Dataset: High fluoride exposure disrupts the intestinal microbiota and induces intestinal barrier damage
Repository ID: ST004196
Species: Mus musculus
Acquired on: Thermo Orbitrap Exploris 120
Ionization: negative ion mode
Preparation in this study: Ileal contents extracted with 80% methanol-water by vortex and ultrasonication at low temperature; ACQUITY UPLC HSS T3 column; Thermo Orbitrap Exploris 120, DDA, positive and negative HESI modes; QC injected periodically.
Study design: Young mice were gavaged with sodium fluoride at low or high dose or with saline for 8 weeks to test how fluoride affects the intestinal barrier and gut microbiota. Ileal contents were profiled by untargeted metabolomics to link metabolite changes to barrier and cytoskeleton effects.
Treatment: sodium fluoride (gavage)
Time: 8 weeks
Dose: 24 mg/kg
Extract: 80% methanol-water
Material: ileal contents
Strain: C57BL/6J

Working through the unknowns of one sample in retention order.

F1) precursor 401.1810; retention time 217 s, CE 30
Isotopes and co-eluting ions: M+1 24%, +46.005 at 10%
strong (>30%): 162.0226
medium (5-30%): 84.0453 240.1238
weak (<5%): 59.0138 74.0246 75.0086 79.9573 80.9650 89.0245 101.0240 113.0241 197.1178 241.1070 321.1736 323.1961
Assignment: Composition C19H29O9-; not identified further. This scan alone may not settle the call. Some main peaks are unassigned, so the spectrum may be mixed.

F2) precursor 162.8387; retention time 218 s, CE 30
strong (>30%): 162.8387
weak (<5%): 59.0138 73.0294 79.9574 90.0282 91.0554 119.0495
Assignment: Not annotated.

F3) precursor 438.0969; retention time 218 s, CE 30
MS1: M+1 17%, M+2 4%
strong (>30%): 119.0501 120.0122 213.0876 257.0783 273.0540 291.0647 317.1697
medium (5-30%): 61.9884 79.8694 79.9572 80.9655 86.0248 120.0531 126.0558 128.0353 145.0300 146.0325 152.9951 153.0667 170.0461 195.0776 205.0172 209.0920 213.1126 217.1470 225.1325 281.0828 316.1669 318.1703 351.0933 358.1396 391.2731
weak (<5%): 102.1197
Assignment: Low-mass fragments fit 153.0667 C7H9N2O2-, 128.0353 C5H6NO3-, 126.0558 C6H8NO2-, 86.0248 C3H4NO2-.

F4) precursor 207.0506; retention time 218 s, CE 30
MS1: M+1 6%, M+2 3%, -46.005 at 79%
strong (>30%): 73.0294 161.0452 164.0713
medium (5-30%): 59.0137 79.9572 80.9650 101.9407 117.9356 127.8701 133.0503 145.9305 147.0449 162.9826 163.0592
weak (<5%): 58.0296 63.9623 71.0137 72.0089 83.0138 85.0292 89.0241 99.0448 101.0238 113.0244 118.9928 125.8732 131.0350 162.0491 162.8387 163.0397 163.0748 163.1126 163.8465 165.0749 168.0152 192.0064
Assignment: Composition C7H11O7-; not identified further. Some main peaks are unassigned, so the spectrum may be mixed.

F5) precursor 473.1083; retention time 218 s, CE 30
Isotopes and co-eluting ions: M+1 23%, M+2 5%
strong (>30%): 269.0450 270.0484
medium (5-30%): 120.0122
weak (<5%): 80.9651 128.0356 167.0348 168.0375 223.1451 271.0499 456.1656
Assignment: Unassigned.

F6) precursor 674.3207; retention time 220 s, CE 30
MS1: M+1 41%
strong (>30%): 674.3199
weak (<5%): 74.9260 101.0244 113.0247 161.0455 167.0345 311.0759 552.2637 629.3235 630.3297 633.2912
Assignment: Low-mass fragments fit 161.0455 C6H9O5-, 101.0244 C4H5O3-. Often a marker: 161.0455 (hexose fragment); isomers are possible.

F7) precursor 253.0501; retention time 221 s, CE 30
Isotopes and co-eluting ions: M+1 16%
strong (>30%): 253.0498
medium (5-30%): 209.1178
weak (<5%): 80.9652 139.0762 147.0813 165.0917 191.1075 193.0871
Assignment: Reads as inorganic or metal-containing ion. This scan alone may not settle the call. (p = 0.78)

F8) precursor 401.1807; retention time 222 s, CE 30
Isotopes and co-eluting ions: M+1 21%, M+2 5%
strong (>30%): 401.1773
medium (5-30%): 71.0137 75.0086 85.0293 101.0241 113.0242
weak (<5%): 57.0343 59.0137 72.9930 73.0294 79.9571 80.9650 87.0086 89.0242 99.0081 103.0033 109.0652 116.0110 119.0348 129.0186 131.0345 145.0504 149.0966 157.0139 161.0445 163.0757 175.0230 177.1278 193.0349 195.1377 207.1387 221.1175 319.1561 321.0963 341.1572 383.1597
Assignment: Losses from the precursor: C6H12O6 to 221.1175. Formula candidates: C19H29O9- (80% of fragment height). If C19H29O9-: assigned ions: 321.0963 C16H17O7-, 221.1175 C13H17O3-, 207.1387 C13H19O2-, 195.1377 C12H19O2-, 193.0349 C6H9O7-, 177.1278 C12H17O-, 163.0757 C10H11O2-, 161.0445 C6H9O5-, 157.0139 C6H5O5-, 149.0966 C10H13O-, 145.0504 C6H9O4-, 131.0345 C5H7O4-, 129.0186 C5H5O4-, 119.0348 C4H7O4-, 113.0242 C5H5O3-, 109.0652 C7H9O-, 103.0033 C3H3O4-, 101.0241 C4H5O3-, 99.0081 C4H3O3-, 89.0242 C3H5O3-, 87.0086 C3H3O3-, 85.0293 C4H5O2-, 75.0086 C2H3O3-, 73.0294 C3H5O2-, 72.9930 C2HO3-, 71.0137 C3H3O2-, 59.0137 C2H3O2-, 57.0343 C3H5O-. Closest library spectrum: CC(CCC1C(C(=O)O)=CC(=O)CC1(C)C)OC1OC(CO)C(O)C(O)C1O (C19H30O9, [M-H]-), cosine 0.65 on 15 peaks; too weak to name it.

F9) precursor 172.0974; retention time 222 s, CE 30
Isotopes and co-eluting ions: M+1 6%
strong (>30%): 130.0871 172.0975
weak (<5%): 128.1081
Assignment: Tentatively N-acetyl-l-leucine, CC(=O)NC(CC(C)C)C(=O)O or a related isomer (C8H15NO3, [M-H]-). (p = 0.52).
Fragment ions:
- 130.0871 C6H12NO2- loss of C2H2O
- 172.0975 precursor
Possible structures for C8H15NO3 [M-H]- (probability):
- N-acetyl-l-leucine, CC(=O)NC(CC(C)C)C(=O)O, p=0.52
- N-Acetyl-allo-isoleucine, CCC(C)C(NC(C)=O)C(=O)O, p=0.19
- other, p=0.29

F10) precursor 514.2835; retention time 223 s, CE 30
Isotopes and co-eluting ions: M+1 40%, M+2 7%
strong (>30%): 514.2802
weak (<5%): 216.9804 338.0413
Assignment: Ion formula probably C26H44NO7S-. This scan alone may not settle the call.

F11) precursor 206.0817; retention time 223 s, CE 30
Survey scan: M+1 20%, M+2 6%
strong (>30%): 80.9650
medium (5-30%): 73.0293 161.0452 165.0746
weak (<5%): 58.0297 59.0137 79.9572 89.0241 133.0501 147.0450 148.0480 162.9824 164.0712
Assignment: Composition C11H12NO3-; not identified further. Some main peaks are unassigned, so the spectrum may be mixed.

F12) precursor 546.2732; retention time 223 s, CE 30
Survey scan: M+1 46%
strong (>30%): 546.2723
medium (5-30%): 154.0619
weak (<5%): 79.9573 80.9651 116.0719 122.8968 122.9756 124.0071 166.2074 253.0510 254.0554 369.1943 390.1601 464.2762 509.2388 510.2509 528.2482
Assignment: Ion formula probably C26H44NO9S-. This ion alone may not settle the call. (p = 0.58).
Fragment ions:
- 80.9651 HO3S-
- 116.0719 C5H10NO2-
- 122.9756 C2H3O4S-
- 124.0071 C2H6NO3S-
- 253.0510 C15H9O4-
- 369.1943 C16H33O7S-
- 464.2762 C26H40O7-•
- 510.2509 C26H40NO7S- loss of 2 H2O
- 546.2723 precursor

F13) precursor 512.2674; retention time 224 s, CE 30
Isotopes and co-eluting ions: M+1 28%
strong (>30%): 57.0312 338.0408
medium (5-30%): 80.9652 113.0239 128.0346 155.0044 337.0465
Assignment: Low-mass fragments fit 128.0346 C5H6NO3-, 113.0239 C5H5O3-. Often a marker: 113.0239 (hexuronic acid or hexose fragment); isomers are possible.

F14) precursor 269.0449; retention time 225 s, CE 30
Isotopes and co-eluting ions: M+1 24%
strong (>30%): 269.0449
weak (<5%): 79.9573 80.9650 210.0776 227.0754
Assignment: Composition C15H9O5-; not identified further. Possibly formed in the source.

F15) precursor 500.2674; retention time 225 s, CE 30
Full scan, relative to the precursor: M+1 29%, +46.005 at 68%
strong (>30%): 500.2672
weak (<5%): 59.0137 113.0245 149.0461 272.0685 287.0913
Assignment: Ion formula probably C25H42NO7S-. This scan alone may not settle the call. (p = 0.73).
Fragment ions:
- 59.0137 C2H3O2-
- 113.0245 C5H5O3-
- 149.0461 C5H9O5-
- 272.0685 C15H12O5-•
- 500.2672 precursor
